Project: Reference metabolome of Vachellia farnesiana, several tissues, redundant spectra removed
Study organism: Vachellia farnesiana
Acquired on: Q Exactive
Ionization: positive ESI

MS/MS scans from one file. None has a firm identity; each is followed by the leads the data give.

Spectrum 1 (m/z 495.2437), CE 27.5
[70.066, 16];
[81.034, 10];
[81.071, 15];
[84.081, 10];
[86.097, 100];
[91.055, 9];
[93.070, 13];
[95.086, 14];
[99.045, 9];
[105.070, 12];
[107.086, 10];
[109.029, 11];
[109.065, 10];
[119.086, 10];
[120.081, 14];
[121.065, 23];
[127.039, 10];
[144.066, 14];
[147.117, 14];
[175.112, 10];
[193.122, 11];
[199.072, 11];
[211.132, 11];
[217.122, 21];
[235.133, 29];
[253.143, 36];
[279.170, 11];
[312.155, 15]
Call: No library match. Formula: undetermined. By mass alone: 147.117 C11H15+, 144.066 C6H10NO3+, 127.039 C6H7O3+, 121.065 C8H9O+, 120.081 C8H10N+, 119.086 C9H11+, 109.065 C7H9O+, 109.029 C6H5O2+, 107.086 C8H11+, 105.070 C8H9+, 95.086 C7H11+, 93.070 C7H9+, 91.055 C7H7+, 86.097 C5H12N+.

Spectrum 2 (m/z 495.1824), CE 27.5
[69.034, 2];
[81.034, 1];
[85.029, 1];
[86.097, 1];
[99.044, 2];
[147.092, 2];
[159.092, 1];
[191.082, 5];
[192.085, 5];
[203.105, 1];
[216.078, 1];
[247.130, 8] <C13H20NaO3+>;
[275.125, 8];
[287.056, 3];
[288.059, 3];
[289.060, 8];
[290.063, 3];
[291.066, 4];
[308.132, 2];
[390.172, 1];
[391.173, 4] <C19H28NaO7+ (loss of C3H4O4)>;
[409.183, 17] <C19H30NaO8+ (loss of C3H2O3)>;
[451.194, 54] <C21H32NaO9+ (loss of CO2)>;
[452.177, 2];
[495.183, 100] <precursor>
Call: Tentative composition C22H32NaO11+.

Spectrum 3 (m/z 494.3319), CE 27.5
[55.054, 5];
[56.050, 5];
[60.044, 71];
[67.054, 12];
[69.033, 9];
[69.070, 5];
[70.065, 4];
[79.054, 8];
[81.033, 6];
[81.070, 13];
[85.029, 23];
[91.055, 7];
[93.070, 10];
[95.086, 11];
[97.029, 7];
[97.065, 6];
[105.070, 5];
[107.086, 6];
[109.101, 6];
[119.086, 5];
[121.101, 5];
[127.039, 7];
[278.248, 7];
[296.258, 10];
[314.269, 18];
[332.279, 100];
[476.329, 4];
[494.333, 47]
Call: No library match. Candidate ion formulas, none certain: C24H48NO9+ 0.83. If C24H48NO9+: main product ions: 332.279 C18H38NO4+, 314.269 C18H36NO3+, 296.258 C18H34NO2+, 127.039 C6H7O3+, 121.101 C9H13+, 119.086 C9H11+, 109.101 C8H13+, 107.086 C8H11+, 105.070 C8H9+, 97.065 C6H9O+, 97.029 C5H5O2+, 95.086 C7H11+, 93.070 C7H9+, 91.055 C7H7+, 85.029 C4H5O2+, 81.070 C6H9+, 81.033 C5H5O+, 79.054 C6H7+, 69.070 C5H9+, 69.033 C4H5O+, 67.054 C5H7+, 55.054 C4H7+. Losses from the precursor: C6H10O5 to 332.279, C6H12O6 to 314.269.

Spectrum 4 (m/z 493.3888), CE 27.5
[55.055, 21] <C4H7+>;
[57.034, 8] <C3H5O+>;
[57.071, 48] <C4H9+>;
[67.055, 58] <C5H7+>;
[69.071, 24] <C5H9+>;
[71.086, 33] <C5H11+>;
[79.055, 39] <C6H7+>;
[81.034, 18] <C5H5O+>;
[81.071, 45] <C6H9+>;
[83.050, 8] <C5H7O+>;
[83.086, 22] <C6H11+>;
[85.102, 14] <C6H13+>;
[91.055, 25] <C7H7+>;
[93.070, 42] <C7H9+>;
[95.050, 10] <C6H7O+>;
[95.086, 37] <C7H11+>;
[97.065, 11] <C6H9O+>;
[97.102, 17] <C7H13+>;
[105.070, 8] <C8H9+>;
[107.086, 28] <C8H11+>;
[109.101, 19] <C8H13+>;
[135.117, 54] <C10H15+>;
[145.101, 8] <C11H13+>;
[163.112, 8] <C11H15O+>;
[181.122, 9] <C11H17O2+>;
[193.123, 9] <C12H17O2+>;
[239.238, 13] <C16H31O+>;
[493.388, 100] <precursor>
Call: Tentative composition C30H53O5+.

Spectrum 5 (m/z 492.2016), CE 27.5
[79.055, 8] <C6H7+>;
[91.055, 22] <C7H7+>;
[93.070, 25] <C7H9+>;
[95.050, 13] <C6H7O+>;
[103.055, 17] <C8H7+>;
[121.065, 82] <C8H9O+>;
[137.060, 71] <C8H9O2+>;
[161.060, 8] <C10H9O2+>;
[201.055, 48] <C12H9O3+>;
[205.065, 9] <C15H9O+>;
[233.059, 9] <C16H9O2+>;
[234.067, 19] <C16H10O2+•>;
[249.091, 10] <C17H13O2+>;
[250.062, 8];
[251.071, 6] <C16H11O3+>;
[262.062, 16] <C17H10O3+•>;
[265.086, 18] <C17H13O3+>;
[273.054, 7];
[277.086, 23] <C18H13O3+>;
[290.057, 20] <C18H10O4+•>;
[292.073, 11] <C18H12O4+•>;
[293.081, 19] <C18H13O4+ (loss of C10H17NO3)>;
[305.081, 39] <C19H13O4+ (loss of C9H17NO3)>;
[307.096, 27];
[325.107, 100] <C19H17O5+ (loss of C9H13NO2)>;
[337.107, 68] <C20H17O5+ (loss of C8H13NO2)>;
[462.191, 54] <C27H28NO6+ (loss of CH2O)>;
[492.203, 30] <precursor>
Call: Tentatively COc1cc(C2Oc3c(OC)cc(C=CC(=O)NCCc4ccc(O)cc4)cc3C2CO)ccc1O (C28H29NO7, [M+H]+). Class: 2-arylbenzofuran flavonoids.
Ranked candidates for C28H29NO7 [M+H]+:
  COc1cc(C2Oc3c(OC)cc(C=CC(=O)NCCc4ccc(O)cc4)cc3C2CO)ccc1O, p=0.52
  something else, p=0.48

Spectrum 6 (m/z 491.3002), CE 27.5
[55.055, 42] <C4H7+>;
[67.055, 60] <C5H7+>;
[69.071, 21] <C5H9+>;
[71.050, 21] <C4H7O+>;
[79.055, 74] <C6H7+>;
[81.034, 23] <C5H5O+>;
[81.071, 70] <C6H9+>;
[91.055, 51] <C7H7+>;
[93.070, 72] <C7H9+>;
[95.050, 44] <C6H7O+>;
[95.086, 38] <C7H11+>;
[97.102, 25] <C7H13+>;
[105.070, 37] <C8H9+>;
[107.049, 71] <C7H7O+>;
[107.086, 39] <C8H11+>;
[109.065, 36] <C7H9O+>;
[109.102, 28] <C8H13+>;
[117.070, 24] <C9H9+>;
[119.086, 26] <C9H11+>;
[121.065, 52] <C8H9O+>;
[121.101, 39] <C9H13+>;
[125.096, 26] <C8H13O+>;
[131.086, 39] <C10H11+>;
[287.055, 53];
[367.227, 41];
[385.237, 52] <C24H33O4+ (loss of C4H10O3)>;
[459.274, 83] <C27H39O6+ (loss of CH4O)>;
[491.303, 100] <precursor>
Call: Tentative composition C28H43O7+.

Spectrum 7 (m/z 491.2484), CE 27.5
[61.029, 10] <C2H5O2+>;
[69.034, 32] <C4H5O+>;
[70.066, 9];
[72.081, 9];
[81.034, 18] <C5H5O+>;
[85.029, 75] <C4H5O2+>;
[97.029, 26] <C5H5O2+>;
[99.044, 9] <C5H7O2+>;
[105.070, 9] <C8H9+>;
[107.086, 10] <C8H11+>;
[109.029, 11] <C6H5O2+>;
[119.086, 12] <C9H11+>;
[127.039, 14] <C6H7O3+>;
[133.101, 9] <C10H13+>;
[135.080, 8] <C9H11O+>;
[145.049, 15] <C6H9O4+>;
[145.101, 9] <C11H13+>;
[161.096, 9] <C11H13O+>;
[161.132, 8] <C12H17+>;
[177.127, 19] <C12H17O+>;
[191.081, 14];
[207.102, 9] <C12H15O3+>;
[225.111, 9];
[263.164, 27] <C16H23O3+>;
[281.174, 100] <C16H25O4+>;
[293.174, 18] <C17H25O4+ (loss of C6H14O7)>;
[299.185, 46] <C16H27O5+ (loss of C7H12O6)>;
[311.185, 12] <C17H27O5+ (loss of C6H12O6)>
Call: Tentative composition C23H39O11+.

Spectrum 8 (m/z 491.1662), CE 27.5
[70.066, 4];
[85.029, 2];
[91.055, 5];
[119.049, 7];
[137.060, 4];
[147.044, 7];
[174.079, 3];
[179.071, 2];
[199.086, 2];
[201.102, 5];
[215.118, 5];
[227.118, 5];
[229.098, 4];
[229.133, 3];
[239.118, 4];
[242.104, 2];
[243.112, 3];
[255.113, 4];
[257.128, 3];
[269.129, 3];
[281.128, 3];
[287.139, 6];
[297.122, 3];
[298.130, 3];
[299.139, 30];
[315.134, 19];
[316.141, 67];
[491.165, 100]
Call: Reads as metal adduct ion.

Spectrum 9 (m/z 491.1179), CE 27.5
[69.034, 2];
[81.034, 4] <C5H5O+>;
[85.029, 3];
[97.029, 18] <C5H5O2+>;
[121.029, 3];
[127.039, 3];
[153.018, 5] <C7H5O4+>;
[165.018, 2];
[287.055, 100] <C15H11O6+>;
[288.058, 3]
Call: Likely kaempferol-O-acetylhexoside, CC(=O)OCC1OC(Oc2c(-c3ccc(O)cc3)oc3cc(O)cc(O)c3c2=O)C(O)C(O)C1O or a close isomer (C23H22O12, [M+H]+). Class: Flavonoids.
Ranked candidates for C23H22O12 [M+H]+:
  kaempferol-O-acetylhexoside, CC(=O)OCC1OC(Oc2c(-c3ccc(O)cc3)oc3cc(O)cc(O)c3c2=O)C(O)C(O)C1O, p=0.20
  something else, p=0.80

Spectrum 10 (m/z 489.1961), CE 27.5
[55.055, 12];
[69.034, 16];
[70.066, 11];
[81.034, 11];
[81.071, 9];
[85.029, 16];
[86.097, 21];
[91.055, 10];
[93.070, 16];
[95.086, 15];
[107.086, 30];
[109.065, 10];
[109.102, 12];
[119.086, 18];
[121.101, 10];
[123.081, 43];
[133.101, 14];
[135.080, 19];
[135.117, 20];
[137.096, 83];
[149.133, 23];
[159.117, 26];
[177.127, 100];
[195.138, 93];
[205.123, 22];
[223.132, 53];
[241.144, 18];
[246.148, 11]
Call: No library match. Formula: undetermined. By mass alone: 159.117 C12H15+, 149.133 C11H17+, 137.096 C9H13O+, 135.117 C10H15+, 135.080 C9H11O+, 133.101 C10H13+, 123.081 C8H11O+, 121.101 C9H13+, 119.086 C9H11+, 109.102 C8H13+, 109.065 C7H9O+, 107.086 C8H11+, 95.086 C7H11+, 93.070 C7H9+, 91.055 C7H7+, 85.029 C4H5O2+.

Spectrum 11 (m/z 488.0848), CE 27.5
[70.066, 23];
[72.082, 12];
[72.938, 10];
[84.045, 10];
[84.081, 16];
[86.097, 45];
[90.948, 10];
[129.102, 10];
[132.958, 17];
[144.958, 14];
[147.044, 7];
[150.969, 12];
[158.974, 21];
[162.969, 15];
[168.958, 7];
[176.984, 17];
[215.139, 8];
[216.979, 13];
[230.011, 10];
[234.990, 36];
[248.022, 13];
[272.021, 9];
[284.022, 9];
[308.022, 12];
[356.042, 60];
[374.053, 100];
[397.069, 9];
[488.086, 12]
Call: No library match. Formula: undetermined. Losses from the precursor: C5H8O4 to 356.042, C6H12O6 to 308.022. By mass alone: 129.102 C6H13N2O+, 86.097 C5H12N+, 84.045 C4H6NO+.

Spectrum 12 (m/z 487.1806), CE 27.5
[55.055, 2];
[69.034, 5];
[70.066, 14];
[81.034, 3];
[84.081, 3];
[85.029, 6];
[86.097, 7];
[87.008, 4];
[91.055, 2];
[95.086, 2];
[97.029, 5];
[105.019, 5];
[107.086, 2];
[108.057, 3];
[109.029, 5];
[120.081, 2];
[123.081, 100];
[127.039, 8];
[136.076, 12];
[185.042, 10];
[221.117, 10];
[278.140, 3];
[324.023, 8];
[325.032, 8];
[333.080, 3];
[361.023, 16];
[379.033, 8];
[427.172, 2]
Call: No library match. Formula: undetermined. By mass alone: 136.076 C8H10NO+, 127.039 C6H7O3+, 123.081 C8H11O+, 109.029 C6H5O2+, 105.019 C3H5O4+, 97.029 C5H5O2+, 85.029 C4H5O2+.

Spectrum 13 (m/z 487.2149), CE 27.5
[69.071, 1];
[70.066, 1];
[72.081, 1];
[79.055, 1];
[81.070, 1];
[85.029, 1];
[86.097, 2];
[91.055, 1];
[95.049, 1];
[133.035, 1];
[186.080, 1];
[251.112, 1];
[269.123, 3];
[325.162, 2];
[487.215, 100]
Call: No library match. Formula: undetermined. Losses from the precursor: C6H10O5 to 325.162. By mass alone: 95.049 C6H7O+, 91.055 C7H7+, 86.097 C5H12N+, 85.029 C4H5O2+, 81.070 C6H9+, 72.081 C4H10N+.

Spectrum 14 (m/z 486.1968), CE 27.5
[69.034, 24] <C4H5O+>;
[70.066, 37] <C4H8N+>;
[72.081, 13] <C4H10N+>;
[81.034, 18] <C5H5O+>;
[81.070, 10] <C6H9+>;
[83.050, 15] <C5H7O+>;
[84.045, 17] <C4H6NO+>;
[84.081, 21] <C5H10N+>;
[85.029, 23] <C4H5O2+>;
[86.097, 12] <C5H12N+>;
[96.081, 19] <C6H10N+>;
[97.065, 35] <C6H9O+>;
[107.086, 12] <C8H11+>;
[109.029, 10] <C6H5O2+>;
[109.065, 14] <C7H9O+>;
[110.097, 17] <C7H12N+>;
[124.076, 15] <C7H10NO+>;
[127.039, 18] <C6H7O3+>;
[129.102, 11];
[135.080, 17] <C9H11O+>;
[137.096, 13] <C9H13O+>;
[138.091, 41] <C8H12NO+>;
[162.091, 11] <C10H12NO+>;
[163.075, 20] <C10H11O2+>;
[178.122, 14] <C11H16NO+>;
[220.133, 100] <C13H18NO2+>;
[238.144, 82] <C13H20NO3+>;
[486.198, 34] <precursor>
Call: Tentative composition C22H32NO11+.

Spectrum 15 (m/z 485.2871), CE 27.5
[55.055, 7] <C4H7+>;
[57.034, 6] <C3H5O+>;
[57.071, 23] <C4H9+>;
[67.055, 7] <C5H7+>;
[69.071, 5] <C5H9+>;
[71.086, 17] <C5H11+>;
[81.070, 8] <C6H9+>;
[83.086, 4] <C6H11+>;
[85.102, 10] <C6H13+>;
[95.086, 10] <C7H11+>;
[98.985, 12] <H4O4P+>;
[109.102, 3];
[155.011, 7] <C3H8O5P+>;
[276.836, 2];
[313.273, 100] <C19H37O3+ (loss of C3H9O6P)>;
[314.277, 3];
[449.259, 3]
Call: A weak lead: LPG 16:0, C22H45O9P, [M+H]+.

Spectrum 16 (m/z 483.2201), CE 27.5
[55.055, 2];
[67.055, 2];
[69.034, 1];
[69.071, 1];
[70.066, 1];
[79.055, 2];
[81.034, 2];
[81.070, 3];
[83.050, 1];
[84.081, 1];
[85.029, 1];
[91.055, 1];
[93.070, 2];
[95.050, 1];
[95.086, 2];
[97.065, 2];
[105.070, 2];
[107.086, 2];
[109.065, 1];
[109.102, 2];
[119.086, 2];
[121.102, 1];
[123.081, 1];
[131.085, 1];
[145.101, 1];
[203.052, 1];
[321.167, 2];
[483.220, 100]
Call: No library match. Formula: undetermined. Losses from the precursor: C6H10O5 to 321.167. By mass alone: 145.101 C11H13+, 131.085 C10H11+, 123.081 C8H11O+, 121.102 C9H13+, 119.086 C9H11+, 109.102 C8H13+, 109.065 C7H9O+, 107.086 C8H11+, 105.070 C8H9+, 97.065 C6H9O+, 95.086 C7H11+, 95.050 C6H7O+, 93.070 C7H9+, 91.055 C7H7+, 85.029 C4H5O2+, 84.081 C5H10N+, 83.050 C5H7O+, 81.034 C5H5O+.

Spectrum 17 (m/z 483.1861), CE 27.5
[55.055, 4] <C4H7+>;
[57.034, 5] <C3H5O+>;
[67.055, 6] <C5H7+>;
[69.071, 21] <C5H9+>;
[79.055, 22] <C6H7+>;
[81.070, 9] <C6H9+>;
[93.070, 5] <C7H9+>;
[95.050, 6] <C6H7O+>;
[95.086, 4] <C7H11+>;
[97.065, 58] <C6H9O+>;
[111.081, 10] <C7H11O+>;
[129.091, 4] <C7H13O2+>;
[133.028, 5] <C8H5O2+>;
[135.044, 7] <C8H7O2+>;
[145.028, 8] <C9H5O2+>;
[159.044, 4] <C10H7O2+>;
[161.023, 9] <C9H5O3+>;
[163.039, 41] <C9H7O3+>;
[173.023, 95];
[177.055, 7] <C10H9O3+>;
[187.039, 4] <C11H7O3+>;
[191.034, 13] <C10H7O4+>;
[213.091, 4] <C14H13O2+>;
[215.070, 84] <C13H11O3+>;
[241.086, 52] <C15H13O3+>;
[259.096, 67] <C15H15O4+>;
[273.112, 100] <C16H17O4+>;
[291.123, 6] <C16H19O5+ (loss of C7H12O6)>
Call: Likely formula C23H30O11 ([M+H]+, ion C23H31O11+).

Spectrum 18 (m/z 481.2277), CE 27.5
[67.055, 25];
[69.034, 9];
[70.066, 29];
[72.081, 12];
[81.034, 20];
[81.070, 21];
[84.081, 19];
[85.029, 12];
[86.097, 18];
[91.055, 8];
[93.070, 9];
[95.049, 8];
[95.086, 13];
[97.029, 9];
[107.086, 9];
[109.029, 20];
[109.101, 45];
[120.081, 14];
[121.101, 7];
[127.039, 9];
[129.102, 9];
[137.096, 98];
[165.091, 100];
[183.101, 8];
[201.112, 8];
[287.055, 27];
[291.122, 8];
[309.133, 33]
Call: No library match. Formula: undetermined. By mass alone: 137.096 C9H13O+, 129.102 C6H13N2O+, 127.039 C6H7O3+, 121.101 C9H13+, 120.081 C8H10N+, 109.101 C8H13+, 109.029 C6H5O2+, 107.086 C8H11+, 95.086 C7H11+, 95.049 C6H7O+, 93.070 C7H9+, 91.055 C7H7+.

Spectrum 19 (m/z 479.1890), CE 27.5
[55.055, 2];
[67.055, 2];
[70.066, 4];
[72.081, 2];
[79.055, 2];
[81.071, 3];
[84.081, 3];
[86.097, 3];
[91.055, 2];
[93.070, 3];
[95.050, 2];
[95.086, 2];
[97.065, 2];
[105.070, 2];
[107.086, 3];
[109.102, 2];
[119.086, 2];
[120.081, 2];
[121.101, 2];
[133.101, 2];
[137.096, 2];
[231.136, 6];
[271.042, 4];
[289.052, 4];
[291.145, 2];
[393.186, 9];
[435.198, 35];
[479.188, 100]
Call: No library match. Formula: undetermined. By mass alone: 137.096 C9H13O+, 133.101 C10H13+, 121.101 C9H13+, 120.081 C8H10N+, 119.086 C9H11+, 109.102 C8H13+, 107.086 C8H11+, 105.070 C8H9+, 95.050 C6H7O+, 93.070 C7H9+, 91.055 C7H7+, 86.097 C5H12N+, 84.081 C5H10N+, 79.055 C6H7+.
